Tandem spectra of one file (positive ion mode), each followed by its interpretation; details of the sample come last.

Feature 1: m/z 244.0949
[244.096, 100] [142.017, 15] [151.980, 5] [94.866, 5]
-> Tentative composition C9H19KNO4+. Another ion of the same compound would help confirm this. Eluted at 0.9 min.

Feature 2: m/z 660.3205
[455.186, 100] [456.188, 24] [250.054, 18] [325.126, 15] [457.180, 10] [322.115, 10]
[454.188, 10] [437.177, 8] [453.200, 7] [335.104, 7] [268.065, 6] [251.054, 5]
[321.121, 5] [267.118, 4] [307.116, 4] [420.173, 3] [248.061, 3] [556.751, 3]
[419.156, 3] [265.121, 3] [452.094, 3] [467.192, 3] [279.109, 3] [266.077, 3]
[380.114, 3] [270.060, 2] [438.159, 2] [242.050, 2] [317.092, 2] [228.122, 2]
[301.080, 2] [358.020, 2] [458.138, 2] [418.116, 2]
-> Ranked ion formulas (unconfirmed): C31H50NO14+, score 0.21. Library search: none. Eluted at 0.9 min.

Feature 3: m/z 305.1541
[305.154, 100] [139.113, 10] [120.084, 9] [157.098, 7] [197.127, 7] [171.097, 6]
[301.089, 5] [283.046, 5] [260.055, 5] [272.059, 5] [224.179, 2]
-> Composition C12H26NaO7+; not identified further. Another ion of the same compound would help confirm this. Eluted at 1.9 min.

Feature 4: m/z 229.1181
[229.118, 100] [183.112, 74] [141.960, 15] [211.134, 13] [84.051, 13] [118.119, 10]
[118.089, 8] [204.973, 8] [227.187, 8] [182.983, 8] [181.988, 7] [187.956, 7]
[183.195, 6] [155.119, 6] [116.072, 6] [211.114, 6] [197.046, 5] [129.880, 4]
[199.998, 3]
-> Composition C10H17N2O4+; not identified further. This scan alone may not settle the call. Eluted at 1.5 min.

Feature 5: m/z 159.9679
[141.960, 100](C4NO3S+ (H2O lost)) [159.968, 70](C4H2NO4S+ (precursor)) [97.970, 65](C3NOS+ (CH2O3 lost)) [142.039, 21] [113.964, 20](C3NO2S+ (CH2O2 lost)) [142.967, 19]
[151.037, 18] [100.934, 12] [140.959, 10]
-> Tentative composition C4H2NO4S+. Eluted at 1.4 min.

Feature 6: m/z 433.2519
[228.120, 100] [188.071, 12](C11H10NO2+) [205.096, 11] [229.126, 9] [269.134, 5] [246.967, 4]
[216.005, 3] [391.136, 3] [376.981, 3] [433.254, 3](C18H38N2NaO8+ (precursor)) [352.190, 3] [363.050, 3]
[230.936, 3] [227.167, 3] [153.053, 3] [250.124, 2] [206.069, 2]
-> Likely Dexpanthenol, CC(C)(CO)C(O)C(=O)NCCCO (C9H19NO4, [2M+Na]+). Another ion of the same compound would help confirm this. Eluted at 1.3 min.

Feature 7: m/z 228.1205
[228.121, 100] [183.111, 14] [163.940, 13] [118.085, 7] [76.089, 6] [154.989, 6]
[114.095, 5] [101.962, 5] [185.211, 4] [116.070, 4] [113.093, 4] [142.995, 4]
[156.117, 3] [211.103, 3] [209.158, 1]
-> Tentative composition C9H19NNaO4+. Another ion of the same compound would help confirm this. Eluted at 1.4 min.

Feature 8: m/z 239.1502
[239.146, 100](C10H23O6+ (precursor)) [133.084, 81](C6H13O3+ (piece *CCOCCOCCO)) [89.060, 31](C4H9O2+ (piece *CCOCCO)) [177.112, 31](C8H17O4+ (piece *CCOCCOCCOCCO)) [195.122, 30](C8H19O5+ (C2H4O lost)) [85.102, 20](C6H13+)
[106.052, 15] [177.933, 15]
-> Likely pentaethylene glycol, OCCOCCOCCOCCOCCO (C10H22O6, [M+H]+). Likely class: Organooxygen compounds. Eluted at 1.8 min.
Chance of each structure for C10H22O6 [M+H]+: pentaethylene glycol, OCCOCCOCCOCCOCCO, p=0.89 | not listed, p=0.11

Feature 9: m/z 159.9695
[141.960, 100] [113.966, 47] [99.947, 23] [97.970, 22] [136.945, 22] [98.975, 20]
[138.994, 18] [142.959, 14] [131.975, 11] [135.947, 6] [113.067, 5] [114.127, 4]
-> Likely inorganic or metal-containing ion. Eluted at 1.7 min.

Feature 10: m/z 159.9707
[97.970, 100](C3NOS+ (CH2O3 lost)) [141.959, 77](C4NO3S+ (H2O lost)) [159.968, 38](C4H2NO4S+ (precursor)) [113.962, 35] [140.959, 25] [130.967, 21]
[130.064, 19] [138.998, 18] [99.053, 13] [109.124, 9]
-> Tentative composition C4H2NO4S+. This scan alone may not settle the call. Eluted at 1.3 min.

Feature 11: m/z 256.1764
[239.150, 100](C10H23O6+ (NH3 lost)) [240.156, 18] [133.085, 11](C6H13O3+ (piece *CCOCCOCCO)) [239.116, 7] [89.058, 6](C4H9O2+ (piece *CCOCCO)) [151.095, 6](C6H15O4+ (piece *OCCOCCOCCO))
[241.151, 5] [210.150, 4] [134.093, 4]
-> Likely pentaethylene glycol, OCCOCCOCCOCCOCCO (C10H22O6, [M+NH4]+). Likely class: Organooxygen compounds. Eluted at 1.9 min.
Chance of each structure for C10H22O6 [M+NH4]+: pentaethylene glycol, OCCOCCOCCOCCOCCO, p=0.90 | not listed, p=0.10

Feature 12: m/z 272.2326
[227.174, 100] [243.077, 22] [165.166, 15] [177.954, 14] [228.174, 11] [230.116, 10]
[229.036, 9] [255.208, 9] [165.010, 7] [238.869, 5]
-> Mass differences fit C2H7N to 227.174. Ranked ion formulas (unconfirmed): C14H30N3O2+, score 0.43. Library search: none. Eluted at 1.4 min.

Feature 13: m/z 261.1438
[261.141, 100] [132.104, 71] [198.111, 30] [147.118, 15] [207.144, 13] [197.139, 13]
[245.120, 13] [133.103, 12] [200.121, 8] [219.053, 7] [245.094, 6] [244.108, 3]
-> Composition C11H21N2O5+; not identified further. This scan alone may not settle the call. Eluted at 1.6 min.

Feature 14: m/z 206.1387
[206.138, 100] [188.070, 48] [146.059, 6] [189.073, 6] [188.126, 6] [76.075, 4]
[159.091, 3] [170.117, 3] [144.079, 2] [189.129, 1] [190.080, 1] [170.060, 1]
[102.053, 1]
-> Composition C9H20NO4+; not identified further. This scan alone may not settle the call. Eluted at 1.3 min.

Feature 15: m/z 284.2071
[239.149, 100](C10H23O6+ (C2H7N lost)) [284.207, 31](C12H30NO6+ (precursor)) [240.152, 11] [177.112, 8] [267.102, 6] [133.085, 6](C6H13O3+)
[89.061, 4](C4H9O2+) [149.133, 3] [116.072, 2] [127.083, 2] [153.130, 2] [108.071, 2]
[147.066, 2] [241.152, 2] [207.121, 2]
-> Ion C12H30NO6+, likely [M+NH4]+ of C12H26O6; structure open. Likely class: Organooxygen compounds. This scan alone may not settle the call. Eluted at 1.9 min.
Chance of each structure for C12H26O6 [M+NH4]+: 3,6,9,12,15-Pentaoxaheptadecan-1-ol, CCOCCOCCOCCOCCOCCO, p=0.49 | not listed, p=0.51

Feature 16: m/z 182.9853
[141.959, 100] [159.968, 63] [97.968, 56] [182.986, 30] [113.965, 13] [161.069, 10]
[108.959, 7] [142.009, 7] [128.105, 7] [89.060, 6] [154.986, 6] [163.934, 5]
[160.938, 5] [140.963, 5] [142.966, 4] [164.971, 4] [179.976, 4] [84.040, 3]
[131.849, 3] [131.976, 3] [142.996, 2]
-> Likely inorganic or metal-containing ion. Eluted at 1.1 min.

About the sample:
Organism: Homo sapiens
Acquired on: maXis
Preparation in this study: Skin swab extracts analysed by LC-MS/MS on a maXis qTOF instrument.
Material: skin swab extract
Data set: skin swabs
MassIVE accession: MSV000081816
